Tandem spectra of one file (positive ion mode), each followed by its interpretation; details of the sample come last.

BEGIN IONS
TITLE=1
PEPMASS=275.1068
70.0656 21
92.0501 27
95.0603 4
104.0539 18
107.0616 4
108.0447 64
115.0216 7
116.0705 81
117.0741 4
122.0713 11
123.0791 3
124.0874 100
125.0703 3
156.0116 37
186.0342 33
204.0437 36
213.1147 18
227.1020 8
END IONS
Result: Small ions: 122.0713 C6H8N3+, 116.0705 C5H10NO2+, 108.0447 C6H6NO+, 92.0501 C6H6N+, 70.0656 C4H8N+. Formula: undetermined. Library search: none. tR 2.7 min.

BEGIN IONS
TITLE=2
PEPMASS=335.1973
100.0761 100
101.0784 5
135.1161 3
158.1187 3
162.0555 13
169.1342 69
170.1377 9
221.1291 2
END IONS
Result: Ion C18H27N2O4+, likely [M+H]+ of C18H26N2O4; structure open. tR 2.5 min.
Fragment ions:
- 169.1342 C9H17N2O+ (loss of C9H10O3)
- 162.0555 C9H8NO2+ (loss of C9H19NO2)
- 100.0761 C5H10NO+

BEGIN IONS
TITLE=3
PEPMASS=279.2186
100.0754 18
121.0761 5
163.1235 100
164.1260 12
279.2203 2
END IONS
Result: Tentative composition C15H27N4O+. tR 2.1 min.
Fragment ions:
- 279.2203 C15H27N4O+ precursor
- 163.1235 C10H15N2+ (loss of C5H12N2O)
- 121.0761 C7H9N2+ (loss of C8H18N2O)
- 100.0754 C5H10NO+ (loss of C10H17N3)

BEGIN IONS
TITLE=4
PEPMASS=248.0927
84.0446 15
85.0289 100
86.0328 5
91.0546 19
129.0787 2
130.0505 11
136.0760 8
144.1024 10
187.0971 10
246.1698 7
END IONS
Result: Ion C13H14NO4+, likely [M+H]+ of C13H13NO4; structure open. tR 2.0 min.
Fragment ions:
- 136.0760 C8H10NO+ (loss of C5H4O3)
- 130.0505 C5H8NO3+ (loss of C8H6O)
- 91.0546 C7H7+ (loss of C6H7NO4)
- 85.0289 C4H5O2+ (loss of C9H9NO2)
- 84.0446 C4H6NO+ (loss of C9H8O3)

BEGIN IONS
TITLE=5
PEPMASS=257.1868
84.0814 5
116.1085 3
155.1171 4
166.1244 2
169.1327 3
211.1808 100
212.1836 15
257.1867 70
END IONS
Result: Ion C13H25N2O3+, likely [M+H]+ of C13H24N2O3; structure open. Likely class: Carboxylic acids and derivatives. tR 1.9 min.
Fragment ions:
- 257.1867 C13H25N2O3+ precursor
- 211.1808 C12H23N2O+ (loss of CH2O2)
- 84.0814 C5H10N+ (loss of C8H15NO3)

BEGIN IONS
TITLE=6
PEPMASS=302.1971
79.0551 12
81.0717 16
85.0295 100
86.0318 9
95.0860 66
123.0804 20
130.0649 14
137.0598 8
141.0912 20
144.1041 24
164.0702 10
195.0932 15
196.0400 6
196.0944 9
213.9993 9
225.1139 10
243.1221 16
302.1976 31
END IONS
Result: Tentatively the lipid CAR 8:1;O (C15H27NO5, [M+H]+). tR 2.4 min.
Fragment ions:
- 302.1976 C15H28NO5+ precursor
- 164.0702 C9H10NO2+ (loss of C6H18O3)
- 141.0912 C8H13O2+ (loss of C7H15NO3)
- 137.0598 C8H9O2+ (loss of C7H19NO3)
- 130.0649 C9H8N+ (loss of C6H20O5)
- 123.0804 C8H11O+ (loss of C7H17NO4)
- 95.0860 C7H11+
- 85.0295 C4H5O2+
- 79.0551 C6H7+

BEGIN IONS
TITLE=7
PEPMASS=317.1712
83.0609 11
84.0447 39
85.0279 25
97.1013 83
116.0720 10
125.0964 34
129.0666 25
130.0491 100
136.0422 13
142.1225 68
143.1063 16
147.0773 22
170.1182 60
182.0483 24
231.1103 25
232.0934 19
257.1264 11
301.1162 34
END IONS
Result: Ion C14H25N2O6+, likely [M+H]+ of C14H24N2O6; structure open. Likely class: Carboxylic acids and derivatives. tR 2.8 min.
Fragment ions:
- 257.1264 C12H19NO5+•
- 170.1182 C9H16NO2+ (loss of C5H9NO4)
- 147.0773 C5H11N2O3+ (loss of C9H14O3)
- 143.1063 C8H15O2+ (loss of C6H10N2O4)
- 142.1225 C8H16NO+ (loss of C6H9NO5)
- 129.0666 C5H9N2O2+ (loss of C9H16O4)
- 125.0964 C8H13O+ (loss of C6H12N2O5)
- 97.1013 C7H13+
- 85.0279 C4H5O2+
- 84.0447 C4H6NO+
- 83.0609 C4H7N2+

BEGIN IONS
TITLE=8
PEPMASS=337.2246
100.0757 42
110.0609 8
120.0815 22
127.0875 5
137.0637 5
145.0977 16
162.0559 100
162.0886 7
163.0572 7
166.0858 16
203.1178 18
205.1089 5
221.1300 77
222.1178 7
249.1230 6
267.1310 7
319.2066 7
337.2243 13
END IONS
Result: Small ions: 145.0977 C6H13N2O2+, 120.0815 C8H10N+, 110.0609 C6H8NO+. Formula: undetermined. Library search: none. tR 2.4 min.

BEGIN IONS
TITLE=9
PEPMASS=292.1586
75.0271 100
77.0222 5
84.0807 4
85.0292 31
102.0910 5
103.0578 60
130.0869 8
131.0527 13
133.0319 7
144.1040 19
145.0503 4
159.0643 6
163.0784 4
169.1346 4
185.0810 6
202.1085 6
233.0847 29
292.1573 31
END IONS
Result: Tentative composition C13H26NO4S+. tR 2.8 min.
Fragment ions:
- 292.1573 C13H26NO4S+ precursor
- 233.0847 C10H17O4S+ (loss of C3H9N)
- 202.1085 C9H16NO4+ (loss of C4H10S)
- 185.0810 C9H13O4+ (loss of C4H13NS)
- 145.0503 C6H9O4+ (loss of C7H17NS)
- 133.0319 C5H9O2S+ (loss of C8H17NO2)
- 131.0527 C6H11OS+ (loss of C7H15NO3)
- 130.0869 C6H12NO2+ (loss of C7H14O2S)
- 103.0578 C5H11S+ (loss of C8H15NO4)
- 102.0910 C5H12NO+ (loss of C8H14O3S)
- 85.0292 C4H5O2+
- 75.0271 C3H7S+

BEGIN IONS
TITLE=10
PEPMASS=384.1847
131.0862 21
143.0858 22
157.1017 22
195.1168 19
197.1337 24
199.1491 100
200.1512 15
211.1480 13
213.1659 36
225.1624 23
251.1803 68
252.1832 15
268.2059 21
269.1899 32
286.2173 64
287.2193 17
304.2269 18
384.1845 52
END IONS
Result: Ion C19H30NO5S+, likely [M+H]+ of C19H29NO5S; structure open. Likely class: Steroids and steroid derivatives. tR 2.8 min.
Fragment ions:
- 384.1845 C19H30NO5S+ precursor
- 304.2269 C19H30NO2+ (loss of SO3)
- 286.2173 C19H28NO+ (loss of H2O4S)
- 211.1480 C16H19+ (loss of C3H11NO5S)
- 199.1491 C15H19+ (loss of C4H11NO5S)
- 197.1337 C15H17+ (loss of C4H13NO5S)
- 195.1168 C15H15+ (loss of C4H15NO5S)
- 157.1017 C12H13+
- 143.0858 C11H11+
- 131.0862 C10H11+

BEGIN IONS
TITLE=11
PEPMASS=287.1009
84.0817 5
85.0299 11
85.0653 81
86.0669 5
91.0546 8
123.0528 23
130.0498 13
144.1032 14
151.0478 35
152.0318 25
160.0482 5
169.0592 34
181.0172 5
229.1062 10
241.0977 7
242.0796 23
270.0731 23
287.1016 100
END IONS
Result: [M+Na]+ of C13H16N2O4, probably Phenylacetylglutamine, NC(=O)CCC(NC(=O)Cc1ccccc1)C(=O)O. Likely class: Carboxylic acids and derivatives. tR 2.0 min.
Possible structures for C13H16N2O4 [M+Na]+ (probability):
- Phenylacetylglutamine, NC(=O)CCC(NC(=O)Cc1ccccc1)C(=O)O, p=0.83
- none of these, p=0.17
Fragment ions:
- 287.1016 C13H16N2NaO4+ precursor
- 242.0796 C12H13NNaO3+ (loss of CH3NO)
- 169.0592 C5H10N2NaO3+ (loss of C8H6O)
- 152.0318 C5H7NNaO3+ (loss of C8H9NO)
- 151.0478 C5H8N2NaO2+ (loss of C8H8O2)
- 144.1032 C7H14NO2+ (loss of C6H2NNaO2)
- 130.0498 C5H8NO3+ (loss of C8H8NNaO)
- 123.0528 C4H8N2NaO+ (loss of C9H8O3)
- 91.0546 C7H7+ benzyl/tropylium
- 85.0653 C5H9O+
- 84.0817 C5H10N+

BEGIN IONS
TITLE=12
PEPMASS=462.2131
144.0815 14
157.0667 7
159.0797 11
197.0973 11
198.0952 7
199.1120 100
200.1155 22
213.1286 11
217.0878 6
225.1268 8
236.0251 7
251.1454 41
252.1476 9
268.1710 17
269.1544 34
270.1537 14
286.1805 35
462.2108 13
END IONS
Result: Mass differences fit C6H8O6 to 286.1805. Small ions: 144.0815 C10H10N+. Formula: undetermined. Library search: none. tR 1.9 min.

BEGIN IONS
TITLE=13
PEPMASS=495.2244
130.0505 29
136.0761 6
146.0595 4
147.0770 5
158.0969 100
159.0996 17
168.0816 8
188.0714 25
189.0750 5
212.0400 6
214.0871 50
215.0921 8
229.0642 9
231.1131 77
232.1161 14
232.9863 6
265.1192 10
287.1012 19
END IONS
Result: Small ions: 158.0969 C11H12N+, 136.0761 C8H10NO+, 130.0505 C5H8NO3+. Formula: undetermined. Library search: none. tR 2.1 min.

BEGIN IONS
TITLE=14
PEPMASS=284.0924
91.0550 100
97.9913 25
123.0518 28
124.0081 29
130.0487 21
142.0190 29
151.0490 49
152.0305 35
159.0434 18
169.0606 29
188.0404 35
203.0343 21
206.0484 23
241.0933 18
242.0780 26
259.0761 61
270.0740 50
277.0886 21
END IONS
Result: Small ions: 91.0550 C7H7+. Formula: undetermined. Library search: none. tR 2.1 min.

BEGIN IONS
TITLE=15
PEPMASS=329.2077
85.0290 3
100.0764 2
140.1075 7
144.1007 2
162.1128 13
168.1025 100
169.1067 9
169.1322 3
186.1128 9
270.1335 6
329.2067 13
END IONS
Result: Ion C16H29N2O5+, likely [M+H]+ of C16H28N2O5; structure open. tR 2.4 min.
Possible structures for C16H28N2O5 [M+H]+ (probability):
- C[N+](C)(C)CC(CC(=O)[O-])OC(=O)CCC(=O)N1CCCCC1 (in silico), p=0.18
- none of these, p=0.82
Fragment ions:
- 329.2067 C16H29N2O5+ precursor
- 270.1335 C13H20NO5+ (loss of C3H9N)
- 186.1128 C9H16NO3+ (loss of C7H13NO2)
- 168.1025 C9H14NO2+ (loss of C7H15NO3)
- 162.1128 C7H16NO3+ (loss of C9H13NO2)
- 140.1075 C8H14NO+ (loss of C8H15NO4)

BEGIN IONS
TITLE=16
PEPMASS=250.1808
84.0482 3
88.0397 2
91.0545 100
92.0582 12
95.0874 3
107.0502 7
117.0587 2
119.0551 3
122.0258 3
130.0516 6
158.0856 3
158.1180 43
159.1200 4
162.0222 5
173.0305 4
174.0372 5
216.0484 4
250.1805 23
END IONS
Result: Small ions: 158.1180 C8H16NO2+, 91.0545 C7H7+. Candidate ion formulas, none certain: C15H24NO2+ (score 0.15, explains 35%). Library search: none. tR 2.6 min.

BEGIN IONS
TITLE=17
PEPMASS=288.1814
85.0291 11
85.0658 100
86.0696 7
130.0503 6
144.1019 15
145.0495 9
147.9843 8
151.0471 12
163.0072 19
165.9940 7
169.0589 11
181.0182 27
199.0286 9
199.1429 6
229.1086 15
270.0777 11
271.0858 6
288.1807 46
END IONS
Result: Ion C14H26NO5+, likely [M+H]+ of C14H25NO5; structure open. This scan alone may not settle the call. tR 1.9 min.
Possible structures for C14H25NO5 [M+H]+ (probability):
- C[N+](C)(C)CC(CC(=O)[O-])OC(=O)CC1CCCCO1 (in silico), p=0.08
- none of these, p=0.92
Fragment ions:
- 288.1807 C14H26NO5+ precursor
- 229.1086 C11H17O5+ (loss of C3H9N)
- 145.0495 C6H9O4+ (loss of C8H17NO)
- 144.1019 C7H14NO2+ (loss of C7H12O3)
- 130.0503 C5H8NO3+ (loss of C9H18O2)
- 85.0658 C5H9O+
- 85.0291 C4H5O2+

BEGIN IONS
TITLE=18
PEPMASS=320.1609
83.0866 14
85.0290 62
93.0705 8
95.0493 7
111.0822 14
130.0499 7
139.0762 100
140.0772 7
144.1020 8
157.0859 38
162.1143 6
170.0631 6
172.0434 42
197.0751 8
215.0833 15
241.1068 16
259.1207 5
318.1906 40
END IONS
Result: Small ions: 139.0762 C8H11O2+, 130.0499 C5H8NO3+, 95.0493 C6H7O+, 93.0705 C7H9+, 85.0290 C4H5O2+. Formula: undetermined. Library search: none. tR 2.5 min.

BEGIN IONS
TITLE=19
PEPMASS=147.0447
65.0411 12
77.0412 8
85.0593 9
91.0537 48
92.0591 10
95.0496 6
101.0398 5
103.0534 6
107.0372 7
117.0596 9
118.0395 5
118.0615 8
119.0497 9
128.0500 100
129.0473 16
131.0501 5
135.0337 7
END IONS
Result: The ion is C9H7O2+. Much of the strong signal is not assigned to this ion. tR 2.7 min.

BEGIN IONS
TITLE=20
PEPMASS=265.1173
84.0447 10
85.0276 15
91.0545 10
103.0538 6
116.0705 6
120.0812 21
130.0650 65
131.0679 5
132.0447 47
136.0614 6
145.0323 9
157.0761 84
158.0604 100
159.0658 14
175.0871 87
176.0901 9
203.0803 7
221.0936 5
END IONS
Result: Small ions: 157.0761 C10H9N2+, 130.0650 C9H8N+, 120.0812 C8H10N+, 116.0705 C5H10NO2+, 91.0545 C7H7+, 84.0447 C4H6NO+. Formula: undetermined. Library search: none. tR 2.3 min.

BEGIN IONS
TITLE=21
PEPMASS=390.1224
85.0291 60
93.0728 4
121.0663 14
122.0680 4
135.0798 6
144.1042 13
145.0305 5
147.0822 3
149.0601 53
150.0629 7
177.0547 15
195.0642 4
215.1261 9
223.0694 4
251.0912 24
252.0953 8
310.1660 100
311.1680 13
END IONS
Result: Ion C16H24NO8S+, likely [M+H]+ of C16H23NO8S; structure open. tR 2.5 min.
Possible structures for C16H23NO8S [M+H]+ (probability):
- C[N+](C)(C)CC(CC(=O)[O-])OC(=O)CCc1cccc(OS(=O)(=O)O)c1 (in silico), p=0.16
- none of these, p=0.84
Fragment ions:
- 310.1660 C16H24NO5+ (loss of SO3)
- 251.0912 C13H15O5+ (loss of C3H9NO3S)
- 177.0547 C10H9O3+
- 149.0601 C9H9O2+
- 85.0291 C4H5O2+

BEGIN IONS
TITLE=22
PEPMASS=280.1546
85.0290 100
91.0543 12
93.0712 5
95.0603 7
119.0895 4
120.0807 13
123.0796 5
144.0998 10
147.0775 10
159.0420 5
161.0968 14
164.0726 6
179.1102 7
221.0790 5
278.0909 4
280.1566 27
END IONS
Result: The ion is C15H22NO4+. This scan alone may not settle the call. tR 2.6 min.
Fragment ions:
- 280.1566 C15H22NO4+ precursor
- 161.0968 C11H13O+ (loss of C4H9NO3)
- 120.0807 C8H10N+ (loss of C7H12O4)
- 91.0543 C7H7+ (loss of C8H15NO4)
- 85.0290 C4H5O2+ (loss of C11H17NO2)

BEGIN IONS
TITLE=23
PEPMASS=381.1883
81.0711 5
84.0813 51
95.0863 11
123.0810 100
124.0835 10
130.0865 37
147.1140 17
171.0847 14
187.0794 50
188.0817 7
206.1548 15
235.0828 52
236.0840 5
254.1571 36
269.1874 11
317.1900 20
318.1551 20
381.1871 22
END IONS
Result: Small ions: 130.0865 C6H12NO2+, 123.0810 C8H11O+, 95.0863 C7H11+, 84.0813 C5H10N+. Candidate ion formulas, none certain: C16H33N2O4S2+ (score 0.19, explains 76%). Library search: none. tR 2.6 min.

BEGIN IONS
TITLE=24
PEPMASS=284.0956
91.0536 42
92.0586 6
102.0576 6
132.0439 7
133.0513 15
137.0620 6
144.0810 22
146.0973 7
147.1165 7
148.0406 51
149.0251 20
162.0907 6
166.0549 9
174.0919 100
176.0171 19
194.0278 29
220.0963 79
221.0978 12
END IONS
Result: Small ions: 146.0973 C10H12N+, 144.0810 C10H10N+, 133.0513 C6H5N4+. Formula: undetermined. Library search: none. tR 2.4 min.

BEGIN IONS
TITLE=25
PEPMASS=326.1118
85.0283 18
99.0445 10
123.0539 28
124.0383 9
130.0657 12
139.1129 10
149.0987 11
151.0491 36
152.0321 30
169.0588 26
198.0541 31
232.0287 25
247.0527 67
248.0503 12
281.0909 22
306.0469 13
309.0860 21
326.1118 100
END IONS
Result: The ion is C15H17N3NaO4+. Likely class: Carboxylic acids and derivatives. This scan alone may not settle the call. tR 2.6 min.
Fragment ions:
- 326.1118 C15H17N3NaO4+ precursor
- 309.0860 C15H14N2NaO4+ (loss of NH3)
- 281.0909 C14H14N2NaO3+ (loss of CH3NO)
- 198.0541 C10H9NNaO2+ (loss of C5H8N2O2)
- 169.0588 C5H10N2NaO3+ (loss of C10H7NO)
- 152.0321 C5H7NNaO3+ (loss of C10H10N2O)
- 151.0491 C5H8N2NaO2+ (loss of C10H9NO2)
- 139.1129 C9H15O+ (loss of C6H2N3NaO3)
- 130.0657 C9H8N+ (loss of C6H9N2NaO4)
- 123.0539 C4H8N2NaO+
- 99.0445 C5H7O2+
- 85.0283 C4H5O2+

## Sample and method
Species: Homo sapiens
Acquired on: maXis
Clinical group: pregnant
Treatment: before probiotic supplement
Method: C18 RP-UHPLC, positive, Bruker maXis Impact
Material: urine
Title: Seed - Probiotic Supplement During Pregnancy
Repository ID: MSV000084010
